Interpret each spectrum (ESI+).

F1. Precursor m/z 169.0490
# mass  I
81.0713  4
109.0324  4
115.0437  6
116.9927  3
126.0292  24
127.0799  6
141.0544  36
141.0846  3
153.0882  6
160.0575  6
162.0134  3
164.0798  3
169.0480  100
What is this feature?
[M+H]+ of C8H8O4; a weak lead is 2,6-Dimethoxyquinone, COC1=CC(=O)C=C(OC)C1=O or something close to it. tR 1.6 min.

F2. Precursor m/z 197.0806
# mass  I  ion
98.9737  3
99.0456  4
105.0317  3
118.9795  4
119.0474  3
119.0859  5  C9H11+
121.1044  3
125.0289  3
125.0593  25  C7H9O2+
126.9744  3
138.9126  4
142.9893  4
149.0566  7
151.0383  100  C8H7O3+
152.0442  8
158.0049  4
174.0533  4
179.0715  35
179.1088  3
181.0913  5
195.0959  4
197.0810  79  precursor
What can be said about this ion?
Ion C10H13O4+, likely [M+H]+ of C10H12O4; structure open. A better scan would help confirm this. tR 2.0 min.
Possible structures for C10H12O4 [M+H]+ (probability): beta-Hydroxypropiovanillone, COc1cc(C(=O)CCO)ccc1O (0.31) | Ethyl vanillate, CCOC(=O)c1ccc(O)c(OC)c1 (0.07) | 2,4'-dihydroxy-3'-methoxypropiophenone, COc1cc(C(=O)C(C)O)ccc1O (0.03) | something else (0.59)

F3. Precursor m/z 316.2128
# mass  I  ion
102.0919  13  C5H12NO+
103.0945  3
105.0343  11  C7H5O+
115.0384  1
123.1177  3
146.0851  1
149.0597  100  C9H9O2+
150.0621  6
151.0672  1
255.2474  1
258.0869  1
276.0363  1
280.0761  1
297.1787  2
316.2118  23  precursor
What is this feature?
Ion C16H30NO5+, likely [M+H]+ of C16H29NO5; structure open. A better scan would help confirm this. tR 1.9 min.
Possible structures for C16H29NO5 [M+H]+ (probability): COC(=O)CCC(=O)OCCN1C(C)(C)CC(O)CC1(C)C (0.15) | COC(=O)CCC(=O)OC1CC(C)(C)N(CCO)C(C)(C)C1 (in silico) (0.04) | something else (0.81)

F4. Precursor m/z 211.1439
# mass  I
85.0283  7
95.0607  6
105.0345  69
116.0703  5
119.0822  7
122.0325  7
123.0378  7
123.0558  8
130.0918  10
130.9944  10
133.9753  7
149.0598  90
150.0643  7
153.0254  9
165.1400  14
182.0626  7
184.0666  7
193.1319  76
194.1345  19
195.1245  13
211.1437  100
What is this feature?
Ion formula C11H19N2O2+; adduct and structure open. A better scan would help confirm this. tR 1.9 min.

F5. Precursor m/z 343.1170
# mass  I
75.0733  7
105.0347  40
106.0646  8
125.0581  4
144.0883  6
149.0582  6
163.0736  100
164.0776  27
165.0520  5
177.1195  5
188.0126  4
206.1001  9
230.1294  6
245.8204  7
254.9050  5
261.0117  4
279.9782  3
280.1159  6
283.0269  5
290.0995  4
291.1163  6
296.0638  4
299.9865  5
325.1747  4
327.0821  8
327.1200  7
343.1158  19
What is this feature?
Best ion formula, uncertain: C19H19O6+. A better scan would help confirm this. Much of the strong signal is not assigned to this ion. tR 1.8 min.

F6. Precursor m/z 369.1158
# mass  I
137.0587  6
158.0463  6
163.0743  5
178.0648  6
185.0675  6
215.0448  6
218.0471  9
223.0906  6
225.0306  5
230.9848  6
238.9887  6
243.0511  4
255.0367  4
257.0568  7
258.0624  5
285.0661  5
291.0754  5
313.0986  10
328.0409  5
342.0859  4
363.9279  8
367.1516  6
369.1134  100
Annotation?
Ion formula C15H22NaO9+; adduct and structure open. This ion alone may not settle the call. tR 1.9 min.

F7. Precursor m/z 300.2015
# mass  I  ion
84.9581  5
89.0592  38  C4H9O2+
107.0718  7
119.0816  4
128.0612  6
133.0867  9  C6H13O3+
137.0603  8  C8H9O2+
148.0580  6
151.0366  5
153.0725  9
167.0735  4
169.0493  5
170.0636  8
205.0721  7
209.0583  5
213.0897  4
221.1310  4
239.0531  4
261.0246  8
272.0101  5
277.0695  5
283.0998  6
283.1732  100  C12H27O7+
284.1811  25
286.0363  6
286.6846  4
287.0337  8
300.1971  4
What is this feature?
Tentatively Hexaethylene glycol, OCCOCCOCCOCCOCCOCCO (C12H26O7, [M+NH4]+). A better scan would help confirm this. tR 1.8 min.
Possible structures for C12H26O7 [M+NH4]+ (probability): Hexaethylene glycol, OCCOCCOCCOCCOCCOCCO (0.54) | something else (0.46)

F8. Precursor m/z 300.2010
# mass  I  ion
89.0590  20  C4H9O2+
98.0668  4
107.0711  5  C4H11O3+
110.0664  5
133.0871  41
134.0964  6
137.0585  10
148.0025  5
177.1110  26
185.9840  5
187.0229  5
187.9754  4
196.1287  4
197.1186  5
204.9754  4
223.0550  4
227.0094  5
233.0055  6
253.0843  5
256.0887  6
257.2459  10
273.1125  6
283.1735  100  C12H27O7+
284.0583  4
284.0946  5
284.1852  9
285.1773  4
286.1630  6
Identity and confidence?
Tentatively Hexaethylene glycol, OCCOCCOCCOCCOCCOCCO (C12H26O7, [M+NH4]+). A better scan would help confirm this. tR 1.8 min.
Possible structures for C12H26O7 [M+NH4]+ (probability): Hexaethylene glycol, OCCOCCOCCOCCOCCOCCO (0.54) | something else (0.46)

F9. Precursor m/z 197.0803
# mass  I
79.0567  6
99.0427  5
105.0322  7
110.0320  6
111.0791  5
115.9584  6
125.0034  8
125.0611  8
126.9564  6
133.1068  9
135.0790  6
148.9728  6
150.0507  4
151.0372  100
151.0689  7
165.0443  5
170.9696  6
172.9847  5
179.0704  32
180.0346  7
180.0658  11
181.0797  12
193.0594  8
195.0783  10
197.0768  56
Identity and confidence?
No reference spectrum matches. Formula: undetermined. Mass differences fit H2O to 179.0704, C2H6O to 151.0372. tR 1.9 min.

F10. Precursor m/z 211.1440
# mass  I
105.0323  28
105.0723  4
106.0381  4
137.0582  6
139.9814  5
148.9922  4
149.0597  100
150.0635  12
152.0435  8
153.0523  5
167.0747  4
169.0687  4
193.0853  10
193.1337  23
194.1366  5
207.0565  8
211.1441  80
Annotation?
Ion formula C11H19N2O2+; adduct and structure open. A better scan would help confirm this. tR 1.9 min.

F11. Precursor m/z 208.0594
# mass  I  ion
93.9287  6
105.0302  3
123.0443  4
145.0581  4
147.0486  6
148.0428  4
149.0589  8  C9H9O2+
150.0648  4
151.0632  5
152.0412  5
162.0546  100  C9H8NO2+
163.0613  13
165.1146  6
173.7841  4
178.9984  4
179.0669  3
181.0716  5
184.0022  6
190.0496  32  C10H8NO3+
208.0629  15
Which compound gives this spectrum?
Ion C10H10NO4+, likely [M+H]+ of C10H9NO4; structure open. A better scan would help confirm this. tR 1.6 min.

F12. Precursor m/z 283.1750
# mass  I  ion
85.1021  6  C6H13+
89.0591  76  C4H9O2+
90.0630  10
105.0324  15  C7H5O+
107.0695  16  C4H11O3+
117.0923  6
133.0862  65  C6H13O3+
134.0898  28
151.0428  6
153.1280  6  C10H17O+
156.9894  5
160.9930  6
177.1100  35
195.1268  8
214.9911  4
217.0375  4
229.1194  4
239.1439  14
240.1536  5
243.0599  5
248.0668  4
255.7420  7
261.0298  5
265.2508  4
272.0751  5
276.9355  7
281.1017  5
283.1750  100  precursor
Annotation?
Tentatively Hexaethylene glycol, OCCOCCOCCOCCOCCOCCO (C12H26O7, [M+H]+). A better scan would help confirm this. tR 1.8 min.
Possible structures for C12H26O7 [M+H]+ (probability): Hexaethylene glycol, OCCOCCOCCOCCOCCOCCO (0.52) | something else (0.48)

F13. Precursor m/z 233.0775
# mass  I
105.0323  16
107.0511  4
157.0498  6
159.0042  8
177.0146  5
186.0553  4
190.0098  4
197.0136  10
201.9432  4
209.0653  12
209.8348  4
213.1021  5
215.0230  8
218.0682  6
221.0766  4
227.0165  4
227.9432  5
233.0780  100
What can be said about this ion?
Best ion formula, uncertain: C11H14NaO4+. This ion alone may not settle the call. tR 1.5 min.

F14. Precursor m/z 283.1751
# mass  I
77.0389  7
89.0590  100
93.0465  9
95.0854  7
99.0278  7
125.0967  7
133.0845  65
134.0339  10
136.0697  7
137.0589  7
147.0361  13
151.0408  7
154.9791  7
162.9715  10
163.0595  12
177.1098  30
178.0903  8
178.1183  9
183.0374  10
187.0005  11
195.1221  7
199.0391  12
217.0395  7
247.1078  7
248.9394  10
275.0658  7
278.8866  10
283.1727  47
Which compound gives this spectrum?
Tentatively Hexaethylene glycol, OCCOCCOCCOCCOCCOCCO (C12H26O7, [M+H]+). tR 1.8 min.

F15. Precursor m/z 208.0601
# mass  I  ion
105.0311  9
134.0606  11  C8H8NO+
143.9985  4
148.0885  3
149.0554  4
160.9887  3
162.0546  100  C9H8NO2+
163.0397  3
163.0596  14
181.0220  3
185.0233  3
188.9758  3
189.0430  2
190.0508  10
202.0163  3
208.0575  8
Annotation?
Ion C10H10NO4+, likely [M+H]+ of C10H9NO4; structure open. A better scan would help confirm this. tR 1.6 min.

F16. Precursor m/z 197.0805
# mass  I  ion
95.0519  5
105.0339  7  C7H5O+
110.0354  4
123.0377  3
125.0601  24  C7H9O2+
128.9502  3
131.0000  3
131.9801  7
139.1085  3
151.0393  96  C8H7O3+
151.0782  12
151.1458  3
152.0428  11
155.0389  5
157.9989  3
158.0627  4
165.0592  3
167.9740  5
169.0851  3
174.9698  4
179.0017  3
179.0713  29
179.1036  3
181.0868  3
197.0797  100  precursor
Identity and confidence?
Ion C10H13O4+, likely [M+H]+ of C10H12O4; structure open. A better scan would help confirm this. tR 2.0 min.
Possible structures for C10H12O4 [M+H]+ (probability): beta-Hydroxypropiovanillone, COc1cc(C(=O)CCO)ccc1O (0.31) | Ethyl vanillate, CCOC(=O)c1ccc(O)c(OC)c1 (0.07) | 2,4'-dihydroxy-3'-methoxypropiophenone, COc1cc(C(=O)C(C)O)ccc1O (0.03) | something else (0.59)

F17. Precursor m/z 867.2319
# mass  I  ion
165.0504  7
233.0576  9  C14H10NaO2+
277.0242  6
291.0821  14  C13H16NaO6+
297.9214  8
353.9215  8
425.1404  9  C18H26NaO10+
437.9915  8
445.0762  12  C21H17O11+
445.1125  100
446.0970  9
467.1047  6
471.1114  6
508.0987  6
516.0222  8
565.0937  6
574.0482  9
576.9851  7
604.0558  6
607.1224  7
612.0462  6
613.0135  9
620.6730  10
635.5403  8
653.6637  8
681.8106  6
740.5513  7
768.0503  9
What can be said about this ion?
Best ion formula, uncertain: C40H44NaO20+. tR 1.5 min.

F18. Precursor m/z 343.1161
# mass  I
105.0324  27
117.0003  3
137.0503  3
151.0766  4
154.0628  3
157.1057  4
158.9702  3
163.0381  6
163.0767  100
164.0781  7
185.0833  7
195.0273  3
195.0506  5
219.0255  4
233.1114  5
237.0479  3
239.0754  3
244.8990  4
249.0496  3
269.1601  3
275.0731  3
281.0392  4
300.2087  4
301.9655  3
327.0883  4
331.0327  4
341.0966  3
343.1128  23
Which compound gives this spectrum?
Best ion formula, uncertain: C19H19O6+. A better scan would help confirm this. tR 1.8 min.

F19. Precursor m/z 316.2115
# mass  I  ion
84.0824  1
95.0497  2
102.0907  24  C5H12NO+
103.0920  3
105.0343  14  C7H5O+
106.0397  2
115.0400  1
123.1166  11  C9H15+
128.1055  2
149.0594  100  C9H9O2+
150.0633  6
152.9595  1
155.9936  1
175.0494  1
179.0316  1
184.1667  2
195.0818  1
202.0206  1
259.1099  2
274.0615  1
316.2123  39  precursor
Annotation?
Ion C16H30NO5+, likely [M+H]+ of C16H29NO5; structure open. A better scan would help confirm this. tR 1.9 min.
Possible structures for C16H29NO5 [M+H]+ (probability): COC(=O)CCC(=O)OCCN1C(C)(C)CC(O)CC1(C)C (0.17) | COC(=O)CCC(=O)OC1CC(C)(C)N(CCO)C(C)(C)C1 (in silico) (0.04) | something else (0.79)

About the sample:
Organism or sample type: Homo sapiens
Mass spectrometer: maXis
Preparation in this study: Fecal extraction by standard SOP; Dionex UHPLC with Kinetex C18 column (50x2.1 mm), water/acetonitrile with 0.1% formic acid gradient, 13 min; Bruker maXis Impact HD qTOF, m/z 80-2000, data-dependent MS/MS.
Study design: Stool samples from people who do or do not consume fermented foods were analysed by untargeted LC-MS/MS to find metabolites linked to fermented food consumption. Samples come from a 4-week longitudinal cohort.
Sample metadata: material: feces
Dataset: Danone fermentation study
Tags: fecal, fermentation, fermented foods
Accession: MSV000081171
